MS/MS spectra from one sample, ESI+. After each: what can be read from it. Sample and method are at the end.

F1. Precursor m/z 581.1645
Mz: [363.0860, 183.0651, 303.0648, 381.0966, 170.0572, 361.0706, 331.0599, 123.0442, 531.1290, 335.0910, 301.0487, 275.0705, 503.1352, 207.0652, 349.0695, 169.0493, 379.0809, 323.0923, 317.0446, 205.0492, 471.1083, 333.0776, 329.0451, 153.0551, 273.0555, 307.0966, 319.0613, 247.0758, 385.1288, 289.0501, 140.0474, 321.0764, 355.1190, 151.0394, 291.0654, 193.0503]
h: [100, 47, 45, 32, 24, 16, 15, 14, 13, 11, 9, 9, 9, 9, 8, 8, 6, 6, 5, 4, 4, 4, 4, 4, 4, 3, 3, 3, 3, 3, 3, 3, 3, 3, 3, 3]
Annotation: Ion formula probably C30H29O12+. Estimated probability 0.74. tR 4.4 min.
Peak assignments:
531.1290 C29H23O10+
503.1352 C28H23O9+
471.1083 C27H19O8+
381.0966 C21H17O7+
379.0809 C21H15O7+
363.0860 C21H15O6+
361.0706 C21H13O6+
335.0910 C20H15O5+
331.0599 C20H11O5+
323.0923 C19H15O5+
303.0648 C19H11O4+
275.0705 C18H11O3+
207.0652 C11H11O4+
205.0492 C11H9O4+
183.0651 C9H11O4+
170.0572 C8H10O4+•
169.0493 C8H9O4+
123.0442 C7H7O2+

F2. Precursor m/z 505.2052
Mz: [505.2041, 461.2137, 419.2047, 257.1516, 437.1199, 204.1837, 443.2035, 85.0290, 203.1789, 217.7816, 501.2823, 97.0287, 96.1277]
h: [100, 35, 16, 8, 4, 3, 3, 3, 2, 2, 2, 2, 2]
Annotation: C24H34NaO10+; most likely C24H34O10 as [M+Na]+. No structure assigned. tR 4.3 min.

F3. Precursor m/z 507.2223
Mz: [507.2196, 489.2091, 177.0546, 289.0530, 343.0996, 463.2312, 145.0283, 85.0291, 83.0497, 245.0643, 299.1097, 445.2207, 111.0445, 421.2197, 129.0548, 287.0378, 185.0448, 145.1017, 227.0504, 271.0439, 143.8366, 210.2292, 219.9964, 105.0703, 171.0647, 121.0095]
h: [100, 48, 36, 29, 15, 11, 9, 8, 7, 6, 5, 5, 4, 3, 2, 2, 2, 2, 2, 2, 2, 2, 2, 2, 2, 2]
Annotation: Low-mass fragments fit 129.0548 C6H9O3+, 111.0445 C6H7O2+, 83.0497 C5H7O+. tR 4.4 min.

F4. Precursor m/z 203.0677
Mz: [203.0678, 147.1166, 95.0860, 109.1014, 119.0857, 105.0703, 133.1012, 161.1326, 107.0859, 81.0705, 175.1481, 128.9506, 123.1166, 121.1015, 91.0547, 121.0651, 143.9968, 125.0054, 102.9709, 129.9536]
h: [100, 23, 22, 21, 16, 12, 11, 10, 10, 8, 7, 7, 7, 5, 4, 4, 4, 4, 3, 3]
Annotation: The ion is C10H12NaO3+. tR 4.5 min.

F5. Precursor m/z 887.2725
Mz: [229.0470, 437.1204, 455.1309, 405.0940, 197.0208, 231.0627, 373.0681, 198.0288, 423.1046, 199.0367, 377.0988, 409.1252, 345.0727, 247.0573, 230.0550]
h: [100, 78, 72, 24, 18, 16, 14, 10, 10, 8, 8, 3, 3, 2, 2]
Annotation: Ion formula probably C44H48NaO18+. Estimated probability 0.70. tR 4.3 min.
Peak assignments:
455.1309 C22H24NaO9+
437.1204 C22H22NaO8+
423.1046 C21H20NaO8+
405.0940 C21H18NaO7+
373.0681 C20H14NaO6+
231.0627 C11H12NaO4+
229.0470 C11H10NaO4+
199.0367 C10H8NaO3+
198.0288 C10H7NaO3+•
197.0208 C10H6NaO3+

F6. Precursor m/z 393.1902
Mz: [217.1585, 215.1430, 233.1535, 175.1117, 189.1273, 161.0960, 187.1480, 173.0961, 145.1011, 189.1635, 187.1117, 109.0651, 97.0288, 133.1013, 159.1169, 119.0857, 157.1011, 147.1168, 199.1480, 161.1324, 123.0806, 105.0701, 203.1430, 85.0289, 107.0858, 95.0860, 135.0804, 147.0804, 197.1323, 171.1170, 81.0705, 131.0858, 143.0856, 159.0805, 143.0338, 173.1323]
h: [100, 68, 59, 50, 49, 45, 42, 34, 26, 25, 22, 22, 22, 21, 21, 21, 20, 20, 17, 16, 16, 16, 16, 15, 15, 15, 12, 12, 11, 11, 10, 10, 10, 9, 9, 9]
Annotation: C21H29O7+; most likely C21H28O7 as [M+H]+. No structure assigned. Estimated probability 0.76. tR 4.2 min.
Peak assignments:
233.1535 C15H21O2+
217.1585 C15H21O+
215.1430 C15H19O+
203.1430 C14H19O+
199.1480 C15H19+
197.1323 C15H17+
189.1635 C14H21+
189.1273 C13H17O+
187.1480 C14H19+
187.1117 C13H15O+
175.1117 C12H15O+
173.1323 C13H17+
173.0961 C12H13O+
171.1170 C13H15+
161.1324 C12H17+
161.0960 C11H13O+
159.1169 C12H15+
159.0805 C11H11O+
157.1011 C12H13+
147.1168 C11H15+
147.0804 C10H11O+
145.1011 C11H13+
143.0856 C11H11+
143.0338 C6H7O4+
135.0804 C9H11O+
133.1013 C10H13+
131.0858 C10H11+
123.0806 C8H11O+
119.0857 C9H11+
109.0651 C7H9O+
107.0858 C8H11+
105.0701 C8H9+
97.0288 C5H5O2+
95.0860 C7H11+
85.0289 C4H5O2+
81.0705 C6H9+

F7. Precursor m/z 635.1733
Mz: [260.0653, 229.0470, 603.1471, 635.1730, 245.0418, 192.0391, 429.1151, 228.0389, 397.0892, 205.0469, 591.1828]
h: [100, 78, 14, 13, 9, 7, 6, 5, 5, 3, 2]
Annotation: Ion formula probably C31H32NaO13+. Estimated probability 0.66. tR 4.4 min.
Peak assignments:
635.1730 C31H32NaO13+ precursor
603.1471 C30H28NaO12+
429.1151 C20H22NaO9+
397.0892 C19H18NaO8+
260.0653 C12H13NaO5+•
245.0418 C11H10NaO5+
229.0470 C11H10NaO4+

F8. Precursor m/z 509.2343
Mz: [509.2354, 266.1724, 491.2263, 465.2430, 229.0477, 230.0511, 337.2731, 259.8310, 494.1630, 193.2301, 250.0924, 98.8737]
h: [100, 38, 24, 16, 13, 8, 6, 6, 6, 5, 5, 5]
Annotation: C24H38NaO10+; most likely C24H38O10 as [M+Na]+. No structure assigned. A better scan would help confirm this. Estimated probability 0.88. tR 4.3 min.
Peak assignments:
509.2354 C24H38NaO10+ precursor
491.2263 C24H36NaO9+
229.0477 C11H10NaO4+

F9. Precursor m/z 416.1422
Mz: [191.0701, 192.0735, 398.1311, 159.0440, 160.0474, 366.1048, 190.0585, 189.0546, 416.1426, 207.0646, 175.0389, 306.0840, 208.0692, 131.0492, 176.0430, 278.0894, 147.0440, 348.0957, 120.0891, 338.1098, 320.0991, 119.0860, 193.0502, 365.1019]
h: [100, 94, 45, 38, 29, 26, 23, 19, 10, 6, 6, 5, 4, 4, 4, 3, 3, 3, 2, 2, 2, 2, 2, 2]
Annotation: The ion is C22H23O8+. What was isolated is the M+1 isotope of that ion. tR 4.5 min.

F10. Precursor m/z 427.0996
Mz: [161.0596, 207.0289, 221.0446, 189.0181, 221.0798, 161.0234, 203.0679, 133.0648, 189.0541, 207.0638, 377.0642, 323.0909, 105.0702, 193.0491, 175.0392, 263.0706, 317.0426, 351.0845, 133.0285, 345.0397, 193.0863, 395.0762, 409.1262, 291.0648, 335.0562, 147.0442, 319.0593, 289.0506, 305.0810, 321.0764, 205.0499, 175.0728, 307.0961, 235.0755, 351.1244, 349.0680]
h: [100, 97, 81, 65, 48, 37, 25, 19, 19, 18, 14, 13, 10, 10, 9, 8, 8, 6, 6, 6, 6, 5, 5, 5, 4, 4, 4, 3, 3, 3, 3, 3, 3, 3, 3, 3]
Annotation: Low-mass fragments fit 105.0702 C8H9+. tR 4.3 min.

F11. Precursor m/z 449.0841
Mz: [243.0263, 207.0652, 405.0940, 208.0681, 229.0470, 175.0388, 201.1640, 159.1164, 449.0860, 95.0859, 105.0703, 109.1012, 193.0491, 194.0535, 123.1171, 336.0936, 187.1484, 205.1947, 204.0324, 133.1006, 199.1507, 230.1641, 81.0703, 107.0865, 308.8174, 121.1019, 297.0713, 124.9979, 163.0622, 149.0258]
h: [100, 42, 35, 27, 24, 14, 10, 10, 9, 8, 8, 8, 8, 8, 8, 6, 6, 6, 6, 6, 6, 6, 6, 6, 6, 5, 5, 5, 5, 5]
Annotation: Ion formula probably C22H18NaO9+. This ion alone may not settle the call. Estimated probability 0.72. tR 4.3 min.
Peak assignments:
449.0860 C22H18NaO9+ precursor
405.0940 C21H18NaO7+
243.0263 C11H8NaO5+
229.0470 C11H10NaO4+
207.0652 C11H11O4+
193.0491 C10H9O4+
175.0388 C10H7O3+
133.1006 C10H13+
107.0865 C8H11+
105.0703 C8H9+
95.0859 C7H11+
81.0703 C6H9+

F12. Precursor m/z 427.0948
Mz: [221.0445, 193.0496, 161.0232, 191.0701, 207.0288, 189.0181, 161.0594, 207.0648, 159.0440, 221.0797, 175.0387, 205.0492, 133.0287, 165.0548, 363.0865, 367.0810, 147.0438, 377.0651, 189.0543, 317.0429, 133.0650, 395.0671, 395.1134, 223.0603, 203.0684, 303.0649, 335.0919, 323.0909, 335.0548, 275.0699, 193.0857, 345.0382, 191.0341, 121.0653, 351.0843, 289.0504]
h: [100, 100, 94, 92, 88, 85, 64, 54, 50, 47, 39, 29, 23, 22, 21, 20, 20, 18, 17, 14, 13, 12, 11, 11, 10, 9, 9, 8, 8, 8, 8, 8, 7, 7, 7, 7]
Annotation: Likely calcium adduct ion: CaC14H27O10S+. Estimated probability 0.67. tR 4.4 min.

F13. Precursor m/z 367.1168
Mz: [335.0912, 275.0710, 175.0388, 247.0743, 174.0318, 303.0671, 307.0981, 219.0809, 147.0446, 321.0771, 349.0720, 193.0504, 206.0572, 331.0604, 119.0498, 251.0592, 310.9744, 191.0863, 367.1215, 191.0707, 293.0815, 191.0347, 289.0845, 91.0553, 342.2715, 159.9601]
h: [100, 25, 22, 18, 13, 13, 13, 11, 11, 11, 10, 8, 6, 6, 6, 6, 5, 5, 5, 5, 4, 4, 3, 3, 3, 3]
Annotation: C21H19O6+; most likely C21H18O6 as [M+H]+. No structure assigned. Estimated probability 0.89. tR 4.4 min.
Possible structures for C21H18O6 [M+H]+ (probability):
COC(=O)C(=C1OCOC1=C(C(=O)OC)c1ccccc1)c1ccccc1: 7%
COC(=O)C(=Cc1ccccc1)Oc1ccc2oc(C)c(C(=O)OC)c2c1 (in silico): 4%
something else: 89%
Peak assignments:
367.1215 C21H19O6+ precursor
335.0912 C20H15O5+
321.0771 C19H13O5+
293.0815 C18H13O4+
275.0710 C18H11O3+
219.0809 C16H11O+
193.0504 C10H9O4+
191.0863 C15H11+
191.0707 C11H11O3+
175.0388 C10H7O3+
174.0318 C10H6O3+•
147.0446 C9H7O2+
119.0498 C8H7O+

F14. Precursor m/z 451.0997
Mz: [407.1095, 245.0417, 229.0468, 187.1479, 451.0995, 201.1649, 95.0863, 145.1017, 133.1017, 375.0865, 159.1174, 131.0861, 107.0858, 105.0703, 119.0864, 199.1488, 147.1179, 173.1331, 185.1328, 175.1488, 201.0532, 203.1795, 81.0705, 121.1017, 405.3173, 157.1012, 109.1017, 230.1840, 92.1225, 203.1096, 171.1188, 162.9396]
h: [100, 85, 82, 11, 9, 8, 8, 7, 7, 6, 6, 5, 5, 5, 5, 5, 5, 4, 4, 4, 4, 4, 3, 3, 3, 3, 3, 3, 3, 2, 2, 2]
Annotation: C22H20NaO9+; most likely C22H20O9 as [M+Na]+. No structure assigned. Estimated probability 0.89. tR 4.2 min.
Peak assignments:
451.0995 C22H20NaO9+ precursor
407.1095 C21H20NaO7+
375.0865 C22H15O6+
245.0417 C11H10NaO5+
229.0468 C11H10NaO4+
185.1328 C14H17+
159.1174 C12H15+
147.1179 C11H15+
145.1017 C11H13+
133.1017 C10H13+
131.0861 C10H11+
119.0864 C9H11+
107.0858 C8H11+
105.0703 C8H9+
95.0863 C7H11+

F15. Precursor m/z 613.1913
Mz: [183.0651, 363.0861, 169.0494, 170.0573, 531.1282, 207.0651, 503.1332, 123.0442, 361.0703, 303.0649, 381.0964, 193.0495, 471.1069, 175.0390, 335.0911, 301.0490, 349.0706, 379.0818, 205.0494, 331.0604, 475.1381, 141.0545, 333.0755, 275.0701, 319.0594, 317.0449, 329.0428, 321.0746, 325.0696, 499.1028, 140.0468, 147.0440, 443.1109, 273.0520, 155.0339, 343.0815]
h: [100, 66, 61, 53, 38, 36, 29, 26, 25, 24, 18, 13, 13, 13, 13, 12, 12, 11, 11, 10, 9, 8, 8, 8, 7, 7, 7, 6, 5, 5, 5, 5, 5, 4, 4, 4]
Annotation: C31H33O13+; most likely C31H32O13 as [M+H]+. No structure assigned. Estimated probability 0.86. tR 4.5 min.
Peak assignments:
531.1282 C29H23O10+
503.1332 C28H23O9+
499.1028 C28H19O9+
475.1381 C27H23O8+
381.0964 C21H17O7+
379.0818 C21H15O7+
363.0861 C21H15O6+
361.0703 C21H13O6+
349.0706 C20H13O6+
335.0911 C20H15O5+
333.0755 C20H13O5+
331.0604 C20H11O5+
303.0649 C19H11O4+
275.0701 C18H11O3+
207.0651 C11H11O4+
205.0494 C11H9O4+
193.0495 C10H9O4+
183.0651 C9H11O4+
175.0390 C10H7O3+
170.0573 C8H10O4+•
169.0494 C8H9O4+
147.0440 C9H7O2+
141.0545 C7H9O3+
123.0442 C7H7O2+

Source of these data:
Source: Stachytarpheta cayennensis
Acquired on: Q Exactive
Run details: material: plant; extract: methanol-water (4:1); latitude and longitude as deposited: 21.63 N, 158.04 W; method: C18 reverse phase, positive mode, Q Exactive
Title: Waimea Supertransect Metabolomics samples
